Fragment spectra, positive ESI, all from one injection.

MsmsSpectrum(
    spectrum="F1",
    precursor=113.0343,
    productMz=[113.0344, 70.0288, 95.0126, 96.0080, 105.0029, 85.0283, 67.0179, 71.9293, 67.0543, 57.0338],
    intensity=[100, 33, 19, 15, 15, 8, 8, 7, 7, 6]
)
Ion C4H5N2O2+, likely [M+H]+ of C4H4N2O2; structure open. Observed at 412 s.

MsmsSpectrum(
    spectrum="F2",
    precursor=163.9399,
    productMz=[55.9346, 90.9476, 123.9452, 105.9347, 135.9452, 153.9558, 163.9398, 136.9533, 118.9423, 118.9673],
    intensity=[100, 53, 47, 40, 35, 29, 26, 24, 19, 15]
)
Likely inorganic or metal-containing ion. Observed at 414 s.

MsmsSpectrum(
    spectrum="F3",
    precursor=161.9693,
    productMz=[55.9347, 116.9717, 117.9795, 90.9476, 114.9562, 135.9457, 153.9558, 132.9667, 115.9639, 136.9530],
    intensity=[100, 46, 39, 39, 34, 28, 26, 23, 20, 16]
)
Likely inorganic or metal-containing ion. Observed at 414 s.

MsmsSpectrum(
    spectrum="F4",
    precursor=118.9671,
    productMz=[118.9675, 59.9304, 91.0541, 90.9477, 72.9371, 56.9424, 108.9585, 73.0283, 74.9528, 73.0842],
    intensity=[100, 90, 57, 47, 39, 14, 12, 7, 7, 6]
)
Likely inorganic or metal-containing ion. Observed at 414 s.

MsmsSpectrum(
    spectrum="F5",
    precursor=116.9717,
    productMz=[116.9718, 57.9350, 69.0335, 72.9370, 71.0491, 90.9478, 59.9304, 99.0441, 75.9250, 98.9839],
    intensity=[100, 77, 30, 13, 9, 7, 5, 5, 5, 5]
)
Likely inorganic or metal-containing ion. Observed at 414 s.

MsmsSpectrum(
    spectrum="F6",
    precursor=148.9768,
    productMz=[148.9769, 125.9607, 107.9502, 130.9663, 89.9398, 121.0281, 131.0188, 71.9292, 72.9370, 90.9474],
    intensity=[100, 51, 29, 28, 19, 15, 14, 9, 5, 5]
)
Likely inorganic or metal-containing ion. Observed at 414 s.

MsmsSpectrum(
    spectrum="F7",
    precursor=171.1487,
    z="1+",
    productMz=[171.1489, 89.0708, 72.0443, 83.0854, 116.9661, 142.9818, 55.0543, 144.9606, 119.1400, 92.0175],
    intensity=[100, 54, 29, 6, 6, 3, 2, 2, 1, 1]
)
Ion C9H19N2O+, likely [M+H]+ of C9H18N2O; structure open. Observed at 415 s.
Peaks:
55.0543 = C4H7+
72.0443 = C3H6NO+ loss of C6H13N
83.0854 = C6H11+ loss of C3H8N2O
89.0708 = C3H9N2O+ loss of C6H10
171.1489 = C9H19N2O+ (precursor)
Chance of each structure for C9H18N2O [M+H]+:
3-Cyclohexyl-1,1-dimethylurea, CN(C)C(=O)NC1CCCCC1 28%
none of these 72%

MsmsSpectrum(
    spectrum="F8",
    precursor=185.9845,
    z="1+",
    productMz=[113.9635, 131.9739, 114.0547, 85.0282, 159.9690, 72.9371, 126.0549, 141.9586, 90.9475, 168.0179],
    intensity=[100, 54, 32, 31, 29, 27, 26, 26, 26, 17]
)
Likely iron adduct ion: FeC5H8NO3+. Observed at 415 s.

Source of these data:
Organism: Homo sapiens
Run details: material: serum (reference material SRM 909c); method: LC-MS/MS positive, data-dependent MS2 setting IE2
Project: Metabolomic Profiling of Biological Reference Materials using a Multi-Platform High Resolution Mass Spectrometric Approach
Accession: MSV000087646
